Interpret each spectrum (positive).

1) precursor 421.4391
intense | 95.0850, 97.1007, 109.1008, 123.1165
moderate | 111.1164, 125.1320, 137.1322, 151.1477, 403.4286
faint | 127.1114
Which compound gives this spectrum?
Ion C29H57O+, likely [M+H]+ of C29H56O; structure open. (p = 0.80). It comes off at 18.8 min.
Peak assignments: 403.4286 C29H55+ loss of H2O; 151.1477 C11H19+; 137.1322 C10H17+; 127.1114 C8H15O+; 125.1320 C9H17+; 123.1165 C9H15+; 111.1164 C8H15+; 109.1008 C8H13+; 97.1007 C7H13+; 95.0850 C7H11+
Structure candidates for C29H56O [M+H]+, most likely first: nonacos-10-en-2-one, CCCCCCCCCCCCCCCCCCC=CCCCCCCCC(C)=O 0.18; something else 0.82

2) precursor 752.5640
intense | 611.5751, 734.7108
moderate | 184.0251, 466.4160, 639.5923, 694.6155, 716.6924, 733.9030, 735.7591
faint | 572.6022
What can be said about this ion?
Tentative composition C43H78NO9+. Another ion of the same compound would help confirm this. It comes off at 18.8 min.

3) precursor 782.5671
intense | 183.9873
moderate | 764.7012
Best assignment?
Tentative composition C44H81NO8P+. It comes off at 18.8 min.

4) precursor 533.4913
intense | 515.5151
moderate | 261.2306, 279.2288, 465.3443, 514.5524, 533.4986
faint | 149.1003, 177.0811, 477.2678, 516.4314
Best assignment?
Tentative composition C35H65O3+. A better scan would help confirm this. Much of the strong signal is not assigned to this ion. It comes off at 18.9 min.

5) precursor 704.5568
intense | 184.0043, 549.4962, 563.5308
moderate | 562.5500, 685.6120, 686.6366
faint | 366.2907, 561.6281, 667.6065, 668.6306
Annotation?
Tentative composition C39H79NO7P+. A better scan would help confirm this. It comes off at 18.9 min.

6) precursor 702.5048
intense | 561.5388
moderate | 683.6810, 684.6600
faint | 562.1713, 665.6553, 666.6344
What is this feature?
Ion C38H73NO8P+, likely [M+H]+ of C38H72NO8P; structure open. Likely class: Glycerophospholipids. A better scan would help confirm this. (p = 0.92). It comes off at 18.9 min.

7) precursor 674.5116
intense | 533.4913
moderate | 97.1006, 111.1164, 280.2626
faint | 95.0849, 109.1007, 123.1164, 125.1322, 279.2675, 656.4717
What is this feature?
Ion C37H73NO7P+, likely [M+H]+ of C37H72NO7P; structure open. Likely class: Glycerophospholipids. (p = 0.80). It comes off at 19.0 min.
Peak assignments: 533.4913 C35H65O3+; 280.2626 C18H34NO+; 279.2675 C19H35O+; 125.1322 C9H17+; 123.1164 C9H15+; 111.1164 C8H15+; 109.1007 C8H13+; 97.1006 C7H13+; 95.0849 C7H11+

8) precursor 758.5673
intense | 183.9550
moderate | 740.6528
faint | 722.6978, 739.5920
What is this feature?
Tentative composition C42H81NO8P+. (p = 0.82). It comes off at 19.0 min.

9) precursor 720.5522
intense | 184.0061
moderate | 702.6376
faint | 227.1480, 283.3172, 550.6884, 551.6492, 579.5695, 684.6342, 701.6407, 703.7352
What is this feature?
Tentatively 1-palmitoyl-2-oleoyl-glycero-3-phosphoethanol, CCCCCCCCC=CCCCCCCCC(=O)OC(COC(=O)CCCCCCCCCCCCCCC)COP(=O)(O)OCC or a related isomer (C39H75O8P, [M+NH4]+). A better scan would help confirm this. (p = 0.66). It comes off at 19.0 min.

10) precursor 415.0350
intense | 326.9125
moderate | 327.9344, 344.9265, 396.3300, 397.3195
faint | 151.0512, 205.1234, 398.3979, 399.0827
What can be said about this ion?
Reads as inorganic or metal-containing ion. A better scan would help confirm this. (p = 0.78). It comes off at 19.1 min.

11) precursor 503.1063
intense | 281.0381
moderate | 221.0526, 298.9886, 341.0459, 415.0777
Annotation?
Reads as siloxane background ion. A better scan would help confirm this. (p = 0.93). It comes off at 19.1 min.

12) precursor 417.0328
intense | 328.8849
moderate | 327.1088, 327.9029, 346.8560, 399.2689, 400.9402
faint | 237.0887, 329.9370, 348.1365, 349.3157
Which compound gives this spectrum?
Reads as inorganic or metal-containing ion. A better scan would help confirm this. (p = 0.78). It comes off at 19.1 min.

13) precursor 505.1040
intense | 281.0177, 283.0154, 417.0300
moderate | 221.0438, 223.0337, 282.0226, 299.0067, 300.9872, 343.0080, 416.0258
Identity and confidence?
Reads as siloxane background ion. A better scan would help confirm this. (p = 0.93). It comes off at 19.1 min.

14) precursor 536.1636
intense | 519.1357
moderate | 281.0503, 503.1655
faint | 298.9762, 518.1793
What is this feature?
Reads as siloxane background ion. A better scan would help confirm this. (p = 0.93). It comes off at 19.2 min.

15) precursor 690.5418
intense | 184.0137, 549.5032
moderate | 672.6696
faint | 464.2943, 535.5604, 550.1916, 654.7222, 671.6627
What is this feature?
Tentative composition C38H77NO7P+. A better scan would help confirm this. (p = 0.77). It comes off at 19.2 min.

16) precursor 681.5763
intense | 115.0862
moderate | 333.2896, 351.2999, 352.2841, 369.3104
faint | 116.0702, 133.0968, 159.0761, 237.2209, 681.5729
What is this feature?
Tentatively CCCCCCCCCCCCCC(CC(=O)NC(CCCN)C(=O)O)OC(=O)CC(O)CCCCCCCC1CC1CCCCCC or a related isomer (C40H76N2O6, [M+H]+). Likely class: Carboxylic acids and derivatives. (p = 0.52). It comes off at 19.3 min.
Peak assignments: 681.5729 precursor; 369.3104 C21H41N2O3+; 352.2841 C21H38NO3+; 351.2999 C21H39N2O2+; 333.2896 C21H37N2O+; 237.2209 C16H29O+; 159.0761 C6H11N2O3+; 133.0968 C5H13N2O2+; 116.0702 C5H10NO2+; 115.0862 C5H11N2O+
Structure candidates for C40H76N2O6 [M+H]+, most likely first: CCCCCCCCCCCCCC(CC(=O)NC(CCCN)C(=O)O)OC(=O)CC(O)CCCCCCCC1CC1CCCCCC 0.34; CCCCCCCCCCCCCC(CC(=O)NC(CCCN)C(=O)O)OC(=O)C(O)CCCCCCCCC1CC1CCCCCC 0.23; something else 0.43

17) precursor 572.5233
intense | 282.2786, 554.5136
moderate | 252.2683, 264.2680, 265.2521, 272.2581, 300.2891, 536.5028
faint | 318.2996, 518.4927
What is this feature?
Tentatively the lipid Cer 34:0;O4 (C34H69NO5, [M+H]+). (p = 0.56). It comes off at 19.3 min.
Peak assignments: 554.5136 C34H68NO4+ loss of H2O; 536.5028 C34H66NO3+ loss of 2 H2O; 518.4927 C34H64NO2+ loss of 3 H2O; 318.2996 C18H40NO3+; 300.2891 C18H38NO2+; 282.2786 C18H36NO+; 272.2581 C16H34NO2+; 265.2521 C18H33O+; 264.2680 C18H34N+; 252.2683 C17H34N+

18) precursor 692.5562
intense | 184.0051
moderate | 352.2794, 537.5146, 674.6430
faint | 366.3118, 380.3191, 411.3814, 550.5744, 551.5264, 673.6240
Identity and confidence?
Tentative composition C38H79NO7P+. A better scan would help confirm this. Much of the strong signal is not assigned to this ion. It comes off at 19.3 min.

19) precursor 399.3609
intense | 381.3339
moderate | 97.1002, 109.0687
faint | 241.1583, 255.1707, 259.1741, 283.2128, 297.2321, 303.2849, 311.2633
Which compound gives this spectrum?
Ion formula C28H47O+; adduct and structure open. A better scan would help confirm this. Much of the strong signal is not assigned to this ion. It comes off at 19.4 min.

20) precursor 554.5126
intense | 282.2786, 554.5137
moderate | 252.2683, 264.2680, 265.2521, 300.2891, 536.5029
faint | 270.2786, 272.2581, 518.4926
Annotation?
Likely the lipid Cer 34:1;O3 (C34H67NO4, [M+H]+). (p = 0.73). It comes off at 19.4 min.
Peak assignments: 554.5137 precursor; 536.5029 C34H66NO3+ loss of H2O; 518.4926 C34H64NO2+ loss of 2 H2O; 300.2891 C18H38NO2+; 282.2786 C18H36NO+; 272.2581 C16H34NO2+; 265.2521 C18H33O+; 264.2680 C18H34N+; 252.2683 C17H34N+

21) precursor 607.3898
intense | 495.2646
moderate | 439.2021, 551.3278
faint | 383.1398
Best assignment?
Ion C38H56O4P+, likely [M+H]+ of C38H55O4P; structure open. Likely class: Organic phosphoric acids and derivatives. (p = 0.88). It comes off at 19.4 min.
Peak assignments: 551.3278 C34H48O4P+ loss of C4H8; 495.2646 C30H40O4P+; 439.2021 C26H32O4P+
Structure candidates for C38H55O4P [M+H]+, most likely first: CC(C)(C)c1ccc(OP(=O)(Oc2ccc(C(C)(C)C)cc2C(C)(C)C)Oc2ccc(C(C)(C)C)cc2C(C)(C)C)cc1 (in silico) 0.16; (2-tert-butylphenyl) bis(2,4-ditert-butylphenyl) phosphate, CC(C)(C)c1ccc(OP(=O)(Oc2ccccc2C(C)(C)C)Oc2ccc(C(C)(C)C)cc2C(C)(C)C)c(C(C)(C)C)c1 0.04; something else 0.80

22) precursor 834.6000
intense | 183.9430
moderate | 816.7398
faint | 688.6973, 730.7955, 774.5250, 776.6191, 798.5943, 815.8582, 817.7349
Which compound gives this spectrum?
Tentative composition C48H85NO8P+. A better scan would help confirm this. Much of the strong signal is not assigned to this ion. It comes off at 19.6 min.

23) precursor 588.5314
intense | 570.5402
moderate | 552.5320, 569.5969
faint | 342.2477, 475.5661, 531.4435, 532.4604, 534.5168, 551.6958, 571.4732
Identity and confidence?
Reads as inorganic or metal-containing ion. (p = 0.65). It comes off at 19.6 min.

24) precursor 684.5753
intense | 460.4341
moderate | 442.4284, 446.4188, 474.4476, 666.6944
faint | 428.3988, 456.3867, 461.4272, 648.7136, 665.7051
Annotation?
Ion C40H78NO7+, likely [M+H]+ of C40H77NO7; structure open. Likely class: Glycerolipids. A better scan would help confirm this. (p = 0.93). It comes off at 19.7 min.
Peak assignments: 460.4341 C27H58NO4+; 446.4188 C26H56NO4+

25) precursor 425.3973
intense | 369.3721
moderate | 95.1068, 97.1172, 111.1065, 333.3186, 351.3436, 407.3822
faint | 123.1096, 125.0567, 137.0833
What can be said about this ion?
Tentative composition C27H53O3+. It comes off at 19.7 min.

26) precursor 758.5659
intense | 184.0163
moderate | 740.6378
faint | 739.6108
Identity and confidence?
Tentatively the lipid PC 34:2 (C42H80NO8P, [M+H]+). A better scan would help confirm this. (p = 0.65). It comes off at 19.8 min.
Peak assignments: 184.0163 C7H7NO3P+

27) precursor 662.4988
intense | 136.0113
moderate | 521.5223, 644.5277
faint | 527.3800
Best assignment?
Reads as inorganic or metal-containing ion. A better scan would help confirm this. (p = 0.78). It comes off at 19.8 min.

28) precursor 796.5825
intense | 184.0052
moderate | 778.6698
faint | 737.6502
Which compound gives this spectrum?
Tentative composition C45H83NO8P+. Much of the strong signal is not assigned to this ion. It comes off at 19.8 min.

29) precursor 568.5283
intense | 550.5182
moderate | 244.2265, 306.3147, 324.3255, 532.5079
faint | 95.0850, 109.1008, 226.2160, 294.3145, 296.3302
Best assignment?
Tentatively the lipid Cer 35:1;O3 (C35H69NO4, [M+H]+). (p = 0.56). It comes off at 19.8 min.
Peak assignments: 550.5182 C35H68NO3+ loss of H2O; 532.5079 C35H66NO2+ loss of 2 H2O; 324.3255 C21H42NO+; 306.3147 C21H40N+; 244.2265 C14H30NO2+

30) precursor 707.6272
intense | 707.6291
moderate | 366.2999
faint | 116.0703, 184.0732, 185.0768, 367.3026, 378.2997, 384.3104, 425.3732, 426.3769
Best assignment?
Formula candidates: C43H83N2O5+ 0.75. If C43H83N2O5+: assigned ions: 425.3732 C25H49N2O3+, 384.3104 C22H42NO4+, 366.2999 C22H40NO3+, 116.0703 C5H10NO2+. It comes off at 19.9 min.

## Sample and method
Source given for the study: soil microbial community
MS platform: LTQ Orbitrap Velos Pro
Time: 10 min after wet-up
Treatment: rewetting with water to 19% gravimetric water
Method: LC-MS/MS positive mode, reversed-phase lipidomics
Material: arid grassland soil
Study: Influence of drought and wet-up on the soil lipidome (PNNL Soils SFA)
